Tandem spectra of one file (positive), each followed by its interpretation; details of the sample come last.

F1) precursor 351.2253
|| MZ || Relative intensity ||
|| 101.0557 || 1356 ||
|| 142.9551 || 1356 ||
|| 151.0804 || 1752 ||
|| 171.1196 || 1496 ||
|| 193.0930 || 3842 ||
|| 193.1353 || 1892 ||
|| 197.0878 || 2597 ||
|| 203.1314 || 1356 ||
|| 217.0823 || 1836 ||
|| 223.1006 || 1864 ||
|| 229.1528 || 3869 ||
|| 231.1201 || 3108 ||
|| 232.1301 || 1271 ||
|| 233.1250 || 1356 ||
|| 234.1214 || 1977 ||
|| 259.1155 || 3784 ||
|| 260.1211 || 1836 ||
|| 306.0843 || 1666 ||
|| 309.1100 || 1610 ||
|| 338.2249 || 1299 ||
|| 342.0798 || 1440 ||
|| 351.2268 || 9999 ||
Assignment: Composition C17H32N2NaO4+; not identified further. This ion alone may not settle the call. Retention 4.5 min.

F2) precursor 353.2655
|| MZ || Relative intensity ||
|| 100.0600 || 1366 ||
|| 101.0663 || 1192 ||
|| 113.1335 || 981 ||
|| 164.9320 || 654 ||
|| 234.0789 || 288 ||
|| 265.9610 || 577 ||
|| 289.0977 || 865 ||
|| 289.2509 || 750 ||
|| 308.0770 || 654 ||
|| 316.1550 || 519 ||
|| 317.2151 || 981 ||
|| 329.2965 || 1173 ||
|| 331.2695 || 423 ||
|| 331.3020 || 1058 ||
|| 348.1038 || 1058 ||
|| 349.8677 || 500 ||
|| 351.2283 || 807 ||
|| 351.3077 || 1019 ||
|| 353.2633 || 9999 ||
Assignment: Neutral losses: CH2O2 + H2O to 289.2509. Fragments with one fitting formula: 113.1335 C8H17+. Retention 6.5 min.

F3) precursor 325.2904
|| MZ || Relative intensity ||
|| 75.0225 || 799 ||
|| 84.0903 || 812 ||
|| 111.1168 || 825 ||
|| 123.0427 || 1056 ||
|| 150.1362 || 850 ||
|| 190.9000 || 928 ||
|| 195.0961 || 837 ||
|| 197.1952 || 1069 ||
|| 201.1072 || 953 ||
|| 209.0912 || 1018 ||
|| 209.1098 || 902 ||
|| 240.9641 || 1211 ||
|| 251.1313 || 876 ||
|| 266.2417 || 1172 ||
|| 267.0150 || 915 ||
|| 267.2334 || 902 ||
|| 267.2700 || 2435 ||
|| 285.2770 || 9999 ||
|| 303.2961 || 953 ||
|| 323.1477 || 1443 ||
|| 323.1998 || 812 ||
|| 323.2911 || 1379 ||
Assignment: Fragments with one fitting formula: 111.1168 C8H15+. Retention 8.4 min.

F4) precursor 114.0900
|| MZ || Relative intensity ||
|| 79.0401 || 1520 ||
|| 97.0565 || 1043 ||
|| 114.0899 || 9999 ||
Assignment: Best ion formula, uncertain: C6H12NO+. This ion alone may not settle the call. Retention 9.1 min.

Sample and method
Sample origin: Staphylococcus epidermidis
MS platform: maXis
Setting: healthy human skin isolate
Medium: Tryptic Soy Broth
Material: bacterial culture supernatant extract
Extract: methanol
Project: Staphylococcus healthy skin isolates
